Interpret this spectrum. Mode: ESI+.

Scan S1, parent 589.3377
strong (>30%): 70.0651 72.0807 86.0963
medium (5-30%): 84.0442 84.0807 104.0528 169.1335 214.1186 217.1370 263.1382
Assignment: Likely formula C26H48N6O7S ([M+H]+, ion C26H49N6O7S+). Likely class: Carboxylic acids and derivatives. This scan alone may not settle the call. It comes off at 4.4 min.

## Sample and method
Organism: Mus musculus
Acquired on: Q Exactive
Genotype: Baat knockout
Extract: 70% methanol
Material: jejunum
Title: BAAT knockout mouse metabolome
MassIVE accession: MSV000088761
